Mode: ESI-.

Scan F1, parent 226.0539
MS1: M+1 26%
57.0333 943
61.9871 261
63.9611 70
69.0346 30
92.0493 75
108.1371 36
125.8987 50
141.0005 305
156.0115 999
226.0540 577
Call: Composition C10H12NO3S-; not identified further. RT = 4.5 min Energy setting: 35.

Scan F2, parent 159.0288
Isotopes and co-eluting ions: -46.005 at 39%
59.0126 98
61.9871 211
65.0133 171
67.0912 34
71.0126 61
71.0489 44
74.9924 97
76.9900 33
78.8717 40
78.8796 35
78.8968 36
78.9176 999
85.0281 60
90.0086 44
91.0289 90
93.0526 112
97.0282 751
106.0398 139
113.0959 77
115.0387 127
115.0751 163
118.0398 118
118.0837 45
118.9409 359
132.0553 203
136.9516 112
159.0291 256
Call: Ion formula probably C6H7O5-. Much of the strong signal is not assigned to this ion. RT = 4.5 min Energy setting: 35.

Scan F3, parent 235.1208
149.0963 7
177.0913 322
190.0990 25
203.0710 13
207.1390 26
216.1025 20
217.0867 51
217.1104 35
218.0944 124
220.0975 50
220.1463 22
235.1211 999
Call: Neutral losses: NH3 to 218.0944, H2O to 217.1104. RT = 4.5 min Energy setting: 35.

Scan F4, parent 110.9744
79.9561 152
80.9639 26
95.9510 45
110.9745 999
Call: Reads as inorganic or metal-containing ion. (p = 0.80). RT = 4.5 min Energy setting: 35.

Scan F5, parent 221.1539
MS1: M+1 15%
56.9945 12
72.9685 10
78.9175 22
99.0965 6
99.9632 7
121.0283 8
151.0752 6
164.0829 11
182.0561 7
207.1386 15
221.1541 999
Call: Ion formula probably C14H21O2-. This scan alone may not settle the call. RT = 4.5 min Energy setting: 35.

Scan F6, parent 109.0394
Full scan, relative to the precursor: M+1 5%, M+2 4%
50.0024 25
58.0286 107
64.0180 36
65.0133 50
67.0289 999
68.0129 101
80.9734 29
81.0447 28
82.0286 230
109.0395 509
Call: Neutral losses: HCN to 82.0286, C2H2O to 67.0289. RT = 4.6 min Energy setting: 35.

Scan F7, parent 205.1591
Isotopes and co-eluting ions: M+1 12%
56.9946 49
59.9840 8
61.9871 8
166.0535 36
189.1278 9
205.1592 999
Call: Ion formula probably C14H21O-. This scan alone may not settle the call. RT = 4.7 min Energy setting: 35.

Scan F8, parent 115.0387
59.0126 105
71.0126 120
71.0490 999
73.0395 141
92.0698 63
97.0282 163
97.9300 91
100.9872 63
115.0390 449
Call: Neutral losses: CO2 to 71.0490. The spectrum may be mixed. RT = 4.7 min Energy setting: 35.

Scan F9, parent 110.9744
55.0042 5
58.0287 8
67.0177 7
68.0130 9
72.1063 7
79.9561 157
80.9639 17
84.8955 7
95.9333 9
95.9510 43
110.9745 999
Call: Reads as inorganic or metal-containing ion. (p = 0.80). RT = 4.7 min Energy setting: 35.

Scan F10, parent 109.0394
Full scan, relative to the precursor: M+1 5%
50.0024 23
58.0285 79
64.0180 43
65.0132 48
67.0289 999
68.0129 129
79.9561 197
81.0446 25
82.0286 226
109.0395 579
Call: Neutral losses: HCN to 82.0286, C2H2O to 67.0289. RT = 4.8 min Energy setting: 35.

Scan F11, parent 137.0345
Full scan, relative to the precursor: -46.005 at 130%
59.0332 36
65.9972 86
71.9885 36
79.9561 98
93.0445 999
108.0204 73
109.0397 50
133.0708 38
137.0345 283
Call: Neutral losses: CO2 to 93.0445. Low-mass fragments fit 108.0204 C4H2N3O-. RT = 4.8 min Energy setting: 35.

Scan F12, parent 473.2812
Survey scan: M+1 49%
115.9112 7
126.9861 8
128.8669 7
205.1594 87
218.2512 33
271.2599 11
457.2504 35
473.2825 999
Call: Ion formula probably C28H42O4P-. This scan alone may not settle the call. (p = 0.72). RT = 4.8 min Energy setting: 35.
Peak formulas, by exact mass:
  473.2825 C28H42O4P- (precursor)
  205.1594 C14H21O-
Candidates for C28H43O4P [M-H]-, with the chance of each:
  CC(C)(C)CC(C)(C)c1ccc(OP(=O)(O)Oc2ccc(C(C)(C)CC(C)(C)C)cc2)cc1: 0.26
  bis(2,3-dibutylphenyl) hydrogen phosphate, CCCCc1cccc(OP(=O)(O)Oc2cccc(CCCC)c2CCCC)c1CCCC: 0.03
  not listed: 0.71

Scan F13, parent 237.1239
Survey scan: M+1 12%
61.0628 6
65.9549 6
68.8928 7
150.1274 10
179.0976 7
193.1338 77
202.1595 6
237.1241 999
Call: Composition C12H17N2O3-; not identified further. This scan alone may not settle the call. RT = 4.8 min Energy setting: 35.

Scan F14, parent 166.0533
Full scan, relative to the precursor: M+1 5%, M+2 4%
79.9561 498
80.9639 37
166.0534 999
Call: Reads as inorganic or metal-containing ion. This scan alone may not settle the call. (p = 0.78). RT = 4.9 min Energy setting: 35.

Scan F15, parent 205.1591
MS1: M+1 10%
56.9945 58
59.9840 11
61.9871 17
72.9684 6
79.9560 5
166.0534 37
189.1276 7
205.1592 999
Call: Ion formula probably C14H21O-. This scan alone may not settle the call. RT = 5.0 min Energy setting: 35.

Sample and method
Mass spectrometer: Q Exactive
Time: 6 hours
Latitude and longitude as deposited: 48.15 N, 123.01 W
Dose: 90 nM
Method: HILIC negative mode DDA
Material: marine particulate matter on filter
Treatment: 13C7,15N-labelled homarine
Setting: Puget Sound seawater, 8 m depth, summer
Data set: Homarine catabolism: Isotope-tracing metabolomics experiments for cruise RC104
